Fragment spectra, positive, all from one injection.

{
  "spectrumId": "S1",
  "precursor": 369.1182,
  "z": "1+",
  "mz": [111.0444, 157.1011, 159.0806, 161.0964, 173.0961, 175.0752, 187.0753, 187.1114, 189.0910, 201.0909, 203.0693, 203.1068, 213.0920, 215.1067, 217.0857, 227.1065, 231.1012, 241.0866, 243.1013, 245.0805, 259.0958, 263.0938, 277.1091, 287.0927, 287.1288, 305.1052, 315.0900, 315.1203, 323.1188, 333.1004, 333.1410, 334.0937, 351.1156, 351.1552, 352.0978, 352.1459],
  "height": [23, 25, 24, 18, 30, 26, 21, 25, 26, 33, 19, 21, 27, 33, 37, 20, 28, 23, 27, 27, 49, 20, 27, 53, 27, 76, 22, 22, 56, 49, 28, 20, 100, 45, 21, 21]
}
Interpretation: Ion formula probably C17H21O9+. Eluted at 2.8 min.

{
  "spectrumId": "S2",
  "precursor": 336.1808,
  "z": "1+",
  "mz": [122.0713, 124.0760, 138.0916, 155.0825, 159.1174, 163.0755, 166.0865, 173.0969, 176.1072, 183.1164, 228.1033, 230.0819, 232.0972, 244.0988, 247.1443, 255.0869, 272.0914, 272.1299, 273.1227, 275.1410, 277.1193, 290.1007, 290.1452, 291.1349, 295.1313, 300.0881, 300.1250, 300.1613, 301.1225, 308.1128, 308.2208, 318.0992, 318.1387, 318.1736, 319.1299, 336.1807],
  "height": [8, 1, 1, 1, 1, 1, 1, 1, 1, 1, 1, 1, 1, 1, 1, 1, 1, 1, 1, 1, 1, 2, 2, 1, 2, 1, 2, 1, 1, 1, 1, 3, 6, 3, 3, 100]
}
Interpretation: Ion formula probably C18H26NO5+. A better scan would help confirm this. Eluted at 2.8 min.

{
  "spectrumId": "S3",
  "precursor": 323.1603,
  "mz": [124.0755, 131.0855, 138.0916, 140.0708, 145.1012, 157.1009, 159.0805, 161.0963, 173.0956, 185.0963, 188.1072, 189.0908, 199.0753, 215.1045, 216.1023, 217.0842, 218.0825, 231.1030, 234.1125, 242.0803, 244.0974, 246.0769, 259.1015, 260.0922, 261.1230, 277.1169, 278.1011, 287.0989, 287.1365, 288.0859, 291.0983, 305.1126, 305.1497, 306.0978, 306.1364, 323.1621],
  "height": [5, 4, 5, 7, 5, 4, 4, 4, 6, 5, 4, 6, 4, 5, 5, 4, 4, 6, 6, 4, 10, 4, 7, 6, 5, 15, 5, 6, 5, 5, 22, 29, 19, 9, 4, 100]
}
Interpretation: Ion formula probably C16H23N2O5+. A better scan would help confirm this. Eluted at 2.9 min.
Peaks: 124.0755 = C7H10NO+; 131.0855 = C10H11+; 138.0916 = C8H12NO+; 140.0708 = C7H10NO2+; 145.1012 = C11H13+; 157.1009 = C12H13+; 159.0805 = C11H11O+; 161.0963 = C11H13O+; 185.0963 = C13H13O+; 188.1072 = C12H14NO+; 189.0908 = C12H13O2+; 199.0753 = C13H11O2+; 216.1023 = C13H14NO2+; 234.1125 = C13H16NO3+ (C3H7NO2 lost); 242.0803 = C14H12NO3+ (C2H11NO2 lost); 244.0974 = C14H14NO3+ (C2H9NO2 lost); 246.0769 = C13H12NO4+ (C3H11NO lost); 260.0922 = C14H14NO4+ (C2H9NO lost); 261.1230 = C14H17N2O3+ (C2H6O2 lost); 305.1497 = C16H21N2O4+ (H2O lost); 323.1621 = C16H23N2O5+ (precursor)

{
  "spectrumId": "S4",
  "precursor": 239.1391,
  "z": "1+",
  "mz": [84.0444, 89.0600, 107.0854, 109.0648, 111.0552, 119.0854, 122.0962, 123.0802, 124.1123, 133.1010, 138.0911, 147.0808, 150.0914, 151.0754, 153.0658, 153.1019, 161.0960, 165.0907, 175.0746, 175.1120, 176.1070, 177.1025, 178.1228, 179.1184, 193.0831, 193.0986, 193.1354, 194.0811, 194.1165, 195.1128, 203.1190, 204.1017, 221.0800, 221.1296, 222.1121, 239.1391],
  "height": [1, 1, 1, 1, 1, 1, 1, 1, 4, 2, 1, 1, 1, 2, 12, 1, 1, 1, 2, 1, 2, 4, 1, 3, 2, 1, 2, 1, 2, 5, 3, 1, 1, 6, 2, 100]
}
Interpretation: Ion C12H19N2O3+, likely [M+H]+ of C12H18N2O3; structure open. Eluted at 2.9 min.
Peaks: 84.0444 = C4H6NO+; 107.0854 = C8H11+; 109.0648 = C7H9O+; 111.0552 = C5H7N2O+; 119.0854 = C9H11+; 122.0962 = C8H12N+; 123.0802 = C8H11O+; 124.1123 = C8H14N+; 133.1010 = C10H13+; 138.0911 = C8H12NO+; 147.0808 = C10H11O+ (C2H8N2O2 lost); 150.0914 = C9H12NO+ (C3H7NO2 lost); 151.0754 = C9H11O2+ (C3H8N2O lost); 153.0658 = C7H9N2O2+ (C5H10O lost); 153.1019 = C8H13N2O+ (C4H6O2 lost); 161.0960 = C11H13O+ (CH6N2O2 lost); 165.0907 = C10H13O2+ (C2H6N2O lost); 175.0746 = C11H11O2+ (CH8N2O lost); 176.1070 = C11H14NO+ (CH5NO2 lost); 177.1025 = C10H13N2O+ (C2H6O2 lost); 178.1228 = C11H16NO+ (CH3NO2 lost); 179.1184 = C10H15N2O+ (C2H4O2 lost); 194.0811 = C10H12NO3+ (C2H7N lost); 195.1128 = C10H15N2O2+ (C2H4O lost); 204.1017 = C12H14NO2+ (H2O + NH3 lost); 222.1121 = C12H16NO3+ (NH3 lost); 239.1391 = C12H19N2O3+ (precursor)

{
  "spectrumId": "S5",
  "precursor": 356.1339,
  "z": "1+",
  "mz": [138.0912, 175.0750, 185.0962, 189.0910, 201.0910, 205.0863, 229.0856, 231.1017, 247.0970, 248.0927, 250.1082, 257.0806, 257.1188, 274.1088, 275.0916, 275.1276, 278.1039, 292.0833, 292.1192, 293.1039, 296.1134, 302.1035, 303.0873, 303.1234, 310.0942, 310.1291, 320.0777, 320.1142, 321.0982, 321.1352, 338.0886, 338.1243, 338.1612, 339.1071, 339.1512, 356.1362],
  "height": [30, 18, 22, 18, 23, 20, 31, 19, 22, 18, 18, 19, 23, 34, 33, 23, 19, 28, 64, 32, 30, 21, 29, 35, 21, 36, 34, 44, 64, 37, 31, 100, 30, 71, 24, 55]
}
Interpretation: Ion formula probably C16H22NO8+. Eluted at 2.9 min.
Peaks: 138.0912 = C8H12NO+; 175.0750 = C11H11O2+; 185.0962 = C13H13O+; 189.0910 = C12H13O2+; 201.0910 = C13H13O2+; 205.0863 = C12H13O3+; 229.0856 = C14H13O3+; 231.1017 = C14H15O3+; 247.0970 = C14H15O4+; 248.0927 = C13H14NO4+; 250.1082 = C13H16NO4+; 257.0806 = C15H13O4+ (CH9NO4 lost); 275.0916 = C15H15O5+ (CH7NO3 lost); 296.1134 = C14H18NO6+ (C2H4O2 lost); 303.0873 = C16H15O6+ (2 H2O + NH3 lost); 310.1291 = C15H20NO6+ (CH2O2 lost); 338.1243 = C16H20NO7+ (H2O lost); 339.1071 = C16H19O8+ (NH3 lost); 356.1362 = C16H22NO8+ (precursor)

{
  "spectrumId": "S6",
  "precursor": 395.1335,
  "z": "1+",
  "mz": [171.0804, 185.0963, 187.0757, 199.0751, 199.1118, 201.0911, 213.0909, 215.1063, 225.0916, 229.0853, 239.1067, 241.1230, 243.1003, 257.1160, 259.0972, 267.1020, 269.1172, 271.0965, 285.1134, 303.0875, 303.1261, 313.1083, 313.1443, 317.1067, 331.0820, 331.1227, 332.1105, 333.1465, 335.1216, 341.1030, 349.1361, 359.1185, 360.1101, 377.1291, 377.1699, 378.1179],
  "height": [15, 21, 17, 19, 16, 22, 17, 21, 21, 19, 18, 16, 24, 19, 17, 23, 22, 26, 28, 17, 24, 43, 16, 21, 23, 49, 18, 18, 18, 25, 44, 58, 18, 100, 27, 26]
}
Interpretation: Precursor loses 3 H2O to 341.1030. No formula scored well. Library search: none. Eluted at 2.9 min.

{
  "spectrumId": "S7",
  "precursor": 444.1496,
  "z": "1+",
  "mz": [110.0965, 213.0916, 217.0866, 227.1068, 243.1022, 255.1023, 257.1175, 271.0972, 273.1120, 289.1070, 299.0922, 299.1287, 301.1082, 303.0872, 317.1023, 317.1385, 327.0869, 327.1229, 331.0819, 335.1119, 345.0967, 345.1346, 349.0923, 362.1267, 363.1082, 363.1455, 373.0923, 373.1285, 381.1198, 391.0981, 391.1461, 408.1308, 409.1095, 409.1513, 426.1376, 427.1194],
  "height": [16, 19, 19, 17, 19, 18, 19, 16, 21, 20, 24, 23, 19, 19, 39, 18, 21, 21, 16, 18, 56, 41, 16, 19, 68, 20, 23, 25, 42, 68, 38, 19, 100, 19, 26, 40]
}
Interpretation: Ion C19H26NO11+, likely [M+NH4]+ of C19H22O11; structure open. Eluted at 2.9 min.
Peaks: 213.0916 = C14H13O2+; 217.0866 = C13H13O3+; 227.1068 = C15H15O2+; 243.1022 = C15H15O3+; 255.1023 = C16H15O3+; 257.1175 = C16H17O3+; 271.0972 = C16H15O4+; 273.1120 = C16H17O4+; 289.1070 = C16H17O5+; 299.0922 = C17H15O5+; 299.1287 = C18H19O4+; 303.0872 = C16H15O6+; 317.1023 = C17H17O6+; 317.1385 = C18H21O5+; 327.0869 = C18H15O6+; 331.0819 = C17H15O7+; 335.1119 = C17H19O7+; 345.0967 = C18H17O7+ (CH9NO4 lost); 349.0923 = C17H17O8+ (C2H9NO3 lost); 363.1082 = C18H19O8+ (CH7NO3 lost); 373.0923 = C19H17O8+ (H9NO3 lost)

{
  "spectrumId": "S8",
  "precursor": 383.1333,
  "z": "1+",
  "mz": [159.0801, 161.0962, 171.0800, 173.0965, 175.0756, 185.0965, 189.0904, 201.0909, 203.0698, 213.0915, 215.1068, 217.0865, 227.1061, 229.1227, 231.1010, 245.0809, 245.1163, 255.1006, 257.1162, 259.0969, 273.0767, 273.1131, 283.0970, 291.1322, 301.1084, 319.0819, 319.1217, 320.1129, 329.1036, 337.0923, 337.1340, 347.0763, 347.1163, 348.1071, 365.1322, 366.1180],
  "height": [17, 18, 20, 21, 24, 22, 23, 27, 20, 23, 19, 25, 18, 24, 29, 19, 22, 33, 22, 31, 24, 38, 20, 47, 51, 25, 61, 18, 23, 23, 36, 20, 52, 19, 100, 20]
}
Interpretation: Precursor loses C2H6O to 337.0923, C6H12O6 to 203.0698. Low-mass fragments fit 171.0800 C12H11O+, 159.0801 C11H11O+. No formula scored well. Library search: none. Eluted at 2.9 min.

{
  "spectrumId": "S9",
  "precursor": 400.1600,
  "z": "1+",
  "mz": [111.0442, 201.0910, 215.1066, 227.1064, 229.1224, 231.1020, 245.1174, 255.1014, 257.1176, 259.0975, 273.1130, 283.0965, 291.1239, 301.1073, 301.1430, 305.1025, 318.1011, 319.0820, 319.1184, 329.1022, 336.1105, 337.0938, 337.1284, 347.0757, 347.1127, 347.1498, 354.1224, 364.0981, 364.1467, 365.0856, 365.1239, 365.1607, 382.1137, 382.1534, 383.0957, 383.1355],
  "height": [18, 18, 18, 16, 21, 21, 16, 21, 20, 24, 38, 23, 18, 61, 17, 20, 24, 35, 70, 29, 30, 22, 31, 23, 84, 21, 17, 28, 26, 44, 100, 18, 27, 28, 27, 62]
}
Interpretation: Precursor loses H2O + NH3 to 365.1239. Formula candidates: C18H26NO9+, score 0.85. Assuming C18H26NO9+: fragment formulas: 365.1239 C18H21O8+, 347.1127 C18H19O7+, 337.1284 C17H21O7+, 329.1022 C18H17O6+, 319.1184 C17H19O6+, 319.0820 C16H15O7+, 305.1025 C16H17O6+, 301.1073 C17H17O5+, 283.0965 C17H15O4+, 273.1130 C16H17O4+, 259.0975 C15H15O4+, 257.1176 C16H17O3+, 255.1014 C16H15O3+, 245.1174 C15H17O3+, 231.1020 C14H15O3+, 229.1224 C15H17O2+, 227.1064 C15H15O2+, 215.1066 C14H15O2+, 201.0910 C13H13O2+, 111.0442 C6H7O2+. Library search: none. Eluted at 2.9 min.

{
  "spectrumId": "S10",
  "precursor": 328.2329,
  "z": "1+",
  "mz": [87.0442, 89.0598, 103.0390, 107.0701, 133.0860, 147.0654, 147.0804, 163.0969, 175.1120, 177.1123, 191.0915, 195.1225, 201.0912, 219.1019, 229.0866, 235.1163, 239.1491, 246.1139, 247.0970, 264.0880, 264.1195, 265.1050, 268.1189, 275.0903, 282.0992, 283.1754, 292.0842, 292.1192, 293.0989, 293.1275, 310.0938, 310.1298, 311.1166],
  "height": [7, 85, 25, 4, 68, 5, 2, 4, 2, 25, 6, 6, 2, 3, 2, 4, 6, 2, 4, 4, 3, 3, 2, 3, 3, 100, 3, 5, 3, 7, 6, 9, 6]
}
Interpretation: Ion C14H34NO7+, likely [M+NH4]+ of C14H30O7; structure open. Class: Organooxygen compounds. Eluted at 2.9 min.
Peaks: 87.0442 = C4H7O2+; 89.0598 = C4H9O2+; 103.0390 = C4H7O3+; 133.0860 = C6H13O3+; 147.0654 = C6H11O4+; 177.1123 = C8H17O4+; 195.1225 = C8H19O5+; 239.1491 = C10H23O6+ (C4H11NO lost); 283.1754 = C12H27O7+ (C2H7N lost)
Candidates for C14H30O7 [M+NH4]+, with the chance of each: CCOCCOCCOCCOCCOCCOCCO 38%; CCC(O)COCCOCCOCCOCCOCCO 4%; none of these 58%

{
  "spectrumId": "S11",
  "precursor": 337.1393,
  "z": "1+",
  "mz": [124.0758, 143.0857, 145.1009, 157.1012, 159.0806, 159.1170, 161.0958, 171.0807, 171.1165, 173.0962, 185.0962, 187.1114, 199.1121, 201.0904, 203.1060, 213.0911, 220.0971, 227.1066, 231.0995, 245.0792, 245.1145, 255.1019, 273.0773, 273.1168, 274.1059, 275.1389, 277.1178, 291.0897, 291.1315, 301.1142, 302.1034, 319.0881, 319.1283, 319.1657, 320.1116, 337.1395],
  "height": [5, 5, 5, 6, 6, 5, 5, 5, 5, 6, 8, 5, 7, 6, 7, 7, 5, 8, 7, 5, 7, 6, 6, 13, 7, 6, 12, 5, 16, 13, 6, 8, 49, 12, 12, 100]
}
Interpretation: Ion formula probably C16H21N2O6+. Eluted at 3.0 min.
Peaks: 124.0758 = C7H10NO+; 143.0857 = C11H11+; 145.1009 = C11H13+; 157.1012 = C12H13+; 159.0806 = C11H11O+; 159.1170 = C12H15+; 161.0958 = C11H13O+; 171.0807 = C12H11O+; 171.1165 = C13H15+; 185.0962 = C13H13O+; 187.1114 = C13H15O+; 199.1121 = C14H15O+; 201.0904 = C13H13O2+; 203.1060 = C13H15O2+; 213.0911 = C14H13O2+; 220.0971 = C12H14NO3+; 227.1066 = C15H15O2+; 275.1389 = C15H19N2O3+ (CH2O3 lost); 277.1178 = C14H17N2O4+ (C2H4O2 lost); 302.1034 = C16H16NO5+ (H2O + NH3 lost); 319.1283 = C16H19N2O5+ (H2O lost); 337.1395 = C16H21N2O6+ (precursor)

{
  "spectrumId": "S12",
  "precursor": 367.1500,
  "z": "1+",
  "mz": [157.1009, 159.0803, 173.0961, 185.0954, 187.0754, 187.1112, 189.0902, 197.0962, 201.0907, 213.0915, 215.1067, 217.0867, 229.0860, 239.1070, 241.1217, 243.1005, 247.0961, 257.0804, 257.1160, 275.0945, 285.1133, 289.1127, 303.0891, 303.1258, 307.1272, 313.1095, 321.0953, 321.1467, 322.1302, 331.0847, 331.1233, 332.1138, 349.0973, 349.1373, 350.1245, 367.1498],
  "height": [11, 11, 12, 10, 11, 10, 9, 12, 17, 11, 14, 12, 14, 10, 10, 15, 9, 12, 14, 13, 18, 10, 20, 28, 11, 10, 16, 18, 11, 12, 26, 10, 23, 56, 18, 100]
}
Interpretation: Ion formula probably C17H23N2O7+. A better scan would help confirm this. Eluted at 3.0 min.

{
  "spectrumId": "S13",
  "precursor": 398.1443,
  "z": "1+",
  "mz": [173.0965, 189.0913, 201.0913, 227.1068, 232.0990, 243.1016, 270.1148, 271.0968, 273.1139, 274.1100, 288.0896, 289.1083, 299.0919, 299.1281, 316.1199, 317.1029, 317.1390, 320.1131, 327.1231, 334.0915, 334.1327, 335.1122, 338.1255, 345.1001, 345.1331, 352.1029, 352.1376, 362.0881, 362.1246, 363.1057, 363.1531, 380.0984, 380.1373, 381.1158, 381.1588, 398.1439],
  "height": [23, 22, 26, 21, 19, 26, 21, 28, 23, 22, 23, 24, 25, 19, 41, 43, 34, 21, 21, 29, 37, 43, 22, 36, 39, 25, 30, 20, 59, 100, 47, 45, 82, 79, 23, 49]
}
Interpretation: The ion is C18H24NO9+. Eluted at 3.0 min.

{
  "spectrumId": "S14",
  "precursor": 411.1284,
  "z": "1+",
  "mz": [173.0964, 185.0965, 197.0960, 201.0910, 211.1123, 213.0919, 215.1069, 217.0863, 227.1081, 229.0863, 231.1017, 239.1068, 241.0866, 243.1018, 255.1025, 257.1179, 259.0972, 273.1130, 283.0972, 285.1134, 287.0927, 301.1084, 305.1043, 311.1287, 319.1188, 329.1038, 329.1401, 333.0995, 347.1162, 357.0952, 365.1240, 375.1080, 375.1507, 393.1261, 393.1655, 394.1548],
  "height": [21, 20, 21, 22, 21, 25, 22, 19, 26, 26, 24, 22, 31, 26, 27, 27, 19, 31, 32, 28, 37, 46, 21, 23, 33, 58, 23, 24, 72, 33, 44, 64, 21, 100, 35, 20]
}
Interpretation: Ion C19H23O10+, likely [M+H]+ of C19H22O10; structure open. Eluted at 3.0 min.
Peaks: 185.0965 = C13H13O+; 197.0960 = C14H13O+; 201.0910 = C13H13O2+; 211.1123 = C15H15O+; 213.0919 = C14H13O2+; 215.1069 = C14H15O2+; 217.0863 = C13H13O3+; 229.0863 = C14H13O3+; 231.1017 = C14H15O3+; 239.1068 = C16H15O2+; 241.0866 = C15H13O3+; 243.1018 = C15H15O3+; 255.1025 = C16H15O3+; 257.1179 = C16H17O3+; 259.0972 = C15H15O4+; 273.1130 = C16H17O4+; 283.0972 = C17H15O4+; 365.1240 = C18H21O8+ (CH2O2 lost); 375.1080 = C19H19O8+ (2 H2O lost)

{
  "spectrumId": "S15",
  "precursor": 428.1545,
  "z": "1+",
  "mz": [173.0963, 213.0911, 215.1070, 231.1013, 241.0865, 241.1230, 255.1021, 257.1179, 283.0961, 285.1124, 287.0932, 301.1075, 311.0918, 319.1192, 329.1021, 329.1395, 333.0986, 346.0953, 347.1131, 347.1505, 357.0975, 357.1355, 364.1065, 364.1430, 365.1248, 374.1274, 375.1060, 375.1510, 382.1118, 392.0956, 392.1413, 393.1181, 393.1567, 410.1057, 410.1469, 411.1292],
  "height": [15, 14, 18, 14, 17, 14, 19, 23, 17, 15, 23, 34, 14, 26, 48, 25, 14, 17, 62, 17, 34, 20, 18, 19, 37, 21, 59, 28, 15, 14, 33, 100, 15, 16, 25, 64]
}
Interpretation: Ion C19H26NO10+, likely [M+NH4]+ of C19H22O10; structure open. Eluted at 3.0 min.
Peaks: 213.0911 = C14H13O2+; 215.1070 = C14H15O2+; 231.1013 = C14H15O3+; 241.1230 = C16H17O2+; 255.1021 = C16H15O3+; 257.1179 = C16H17O3+; 283.0961 = C17H15O4+; 285.1124 = C17H17O4+; 301.1075 = C17H17O5+; 311.0918 = C18H15O5+; 329.1021 = C18H17O6+ (CH9NO4 lost); 347.1131 = C18H19O7+ (CH7NO3 lost); 357.0975 = C19H17O7+ (H9NO3 lost); 393.1181 = C19H21O9+ (H2O + NH3 lost); 411.1292 = C19H23O10+ (NH3 lost)

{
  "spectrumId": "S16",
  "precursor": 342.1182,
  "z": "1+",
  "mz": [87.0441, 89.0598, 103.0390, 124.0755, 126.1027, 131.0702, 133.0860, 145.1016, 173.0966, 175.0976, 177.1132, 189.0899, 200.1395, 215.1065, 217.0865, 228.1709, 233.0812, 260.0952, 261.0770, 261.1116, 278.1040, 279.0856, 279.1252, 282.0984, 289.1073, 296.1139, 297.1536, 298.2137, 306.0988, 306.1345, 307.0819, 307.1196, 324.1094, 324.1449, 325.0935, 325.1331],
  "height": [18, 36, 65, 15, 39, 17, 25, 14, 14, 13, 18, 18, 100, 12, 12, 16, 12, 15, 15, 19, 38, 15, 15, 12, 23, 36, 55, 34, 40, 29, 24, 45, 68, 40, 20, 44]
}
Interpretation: Ion formula probably C15H20NO8+. Eluted at 3.0 min.

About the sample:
Source given for the study: environmental samples
MS platform: Q Exactive
Run details: method: C18 reverse phase, Q Exactive, positive ESI; setting: AMZ; extract: solid phase extraction (PPL), methanol; material: dissolved organic matter from seawater (PPL extract); latitude and longitude as deposited: 18.50 N, 108.50 W
Study: Lab ETNP 2017 and 2018
Accession: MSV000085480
